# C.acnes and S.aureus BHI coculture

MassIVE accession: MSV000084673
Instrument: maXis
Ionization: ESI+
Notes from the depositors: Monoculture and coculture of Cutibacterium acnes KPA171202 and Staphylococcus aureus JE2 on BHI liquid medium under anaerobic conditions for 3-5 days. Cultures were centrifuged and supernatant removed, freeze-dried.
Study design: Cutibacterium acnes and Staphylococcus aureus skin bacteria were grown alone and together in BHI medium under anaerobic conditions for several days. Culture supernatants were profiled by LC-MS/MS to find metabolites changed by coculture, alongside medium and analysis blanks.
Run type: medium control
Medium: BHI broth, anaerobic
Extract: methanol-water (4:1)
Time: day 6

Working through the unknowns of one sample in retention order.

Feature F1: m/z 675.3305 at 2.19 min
157.1101[6], 241.1294[11], 269.1256[10], 528.2811[6], 529.2656[5], 546.2849[8] "C22H40N7O9+", 547.2953[5], 658.3018[11] "C27H44N7O12+", 659.3080[4], 675.3312[100] "C27H47N8O12+ (precursor)"
What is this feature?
Likely formula C27H46N8O12 ([M+H]+, ion C27H47N8O12+).
Ranked candidates for C27H46N8O12 [M+H]+: 0.16 CC(C)CC(NC(=O)C(CCC(=O)O)NC(=O)C(N)CCCN=C(N)N)C(=O)NC(CCC(=O)O)C(=O)NC(CCC(=O)O)C(=O)O; 0.05 CCC(C)C(NC(=O)C(CCC(=O)O)NC(=O)C(N)CCCNC(=N)N)C(=O)NC(CCC(=O)O)C(=O)NC(CCC(=O)O)C(=O)O (in silico); 0.79 something else

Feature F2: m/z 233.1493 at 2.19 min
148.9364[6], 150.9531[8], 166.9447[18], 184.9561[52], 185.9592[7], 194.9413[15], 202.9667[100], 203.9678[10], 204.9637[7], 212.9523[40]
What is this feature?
Reads as inorganic or metal-containing ion.

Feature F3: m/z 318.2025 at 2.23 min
128.1059[12] "C7H14NO+", 130.0478[12], 173.1282[100] "C8H17N2O2+", 185.1645[44] "C10H21N2O+", 187.0725[6], 187.1075[6] "C8H15N2O3+", 199.1122[5], 211.1074[5], 215.1365[16], 219.1333[25] "C9H19N2O4+"
What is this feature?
Likely formula C14H27N3O5 ([M+H]+, ion C14H28N3O5+).
Ranked candidates for C14H27N3O5 [M+H]+: 0.37 Ser-Leu-Val, CC(C)CC(NC(=O)C(N)CO)C(=O)NC(C(=O)O)C(C)C; 0.07 Val-Leu-Ser, CC(C)CC(NC(=O)C(N)C(C)C)C(=O)NC(CO)C(=O)O; 0.05 Ser-Ile-Val, CCC(C)C(NC(=O)C(N)CO)C(=O)NC(C(=O)O)C(C)C; 0.51 something else

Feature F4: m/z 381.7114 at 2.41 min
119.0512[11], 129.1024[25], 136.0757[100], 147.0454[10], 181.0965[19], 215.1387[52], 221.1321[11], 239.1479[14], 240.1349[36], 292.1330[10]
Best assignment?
Small ions: 136.0757 C8H10NO+, 129.1024 C6H13N2O+. Commonly read as 136.0757 (tyrosine immonium), though other structures fit.

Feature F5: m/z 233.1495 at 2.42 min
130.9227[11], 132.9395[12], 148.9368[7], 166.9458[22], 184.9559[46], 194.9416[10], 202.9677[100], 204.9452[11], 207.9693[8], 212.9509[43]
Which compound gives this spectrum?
Reads as inorganic or metal-containing ion.

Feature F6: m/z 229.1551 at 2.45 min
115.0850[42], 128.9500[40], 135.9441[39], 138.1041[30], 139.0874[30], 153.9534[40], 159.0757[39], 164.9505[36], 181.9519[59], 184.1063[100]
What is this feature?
The ion is C11H21N2O3+. May be an in-source fragment. Much of the strong signal is not assigned to this ion.

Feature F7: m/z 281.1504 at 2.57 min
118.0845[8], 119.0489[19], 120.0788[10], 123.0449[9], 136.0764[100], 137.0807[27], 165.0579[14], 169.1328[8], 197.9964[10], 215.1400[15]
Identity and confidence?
The ion is C14H21N2O4+. A better scan would help confirm this.

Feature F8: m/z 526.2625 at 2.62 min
110.0703[52] "C5H8N3+", 181.1077[8] "C8H13N4O+", 187.0719[11] "C8H7N6+", 209.1037[21] "C11H15NO3+•", 227.1142[100] "C11H17NO4+•", 228.1153[10], 341.2192[12], 391.2108[9], 508.2441[10], 526.2647[15] "C22H36N7O8+ (precursor)"
Identity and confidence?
Tentatively CC(C)CC(NC(=O)CNC(=O)C(N)CCC(=O)O)C(=O)NC(Cc1cnc[nH]1)C(=O)NC(C)C(=O)O or a related isomer (C22H35N7O8, [M+H]+). Likely class: Polypeptides.
Ranked candidates for C22H35N7O8 [M+H]+: 0.24 CC(C)CC(NC(=O)CNC(=O)C(N)CCC(=O)O)C(=O)NC(Cc1cnc[nH]1)C(=O)NC(C)C(=O)O; 0.03 CCC(C)C(NC(=O)CNC(=O)C(N)CCC(=O)O)C(=O)NC(Cc1cnc[nH]1)C(=O)NC(C)C(=O)O (in silico); 0.73 something else
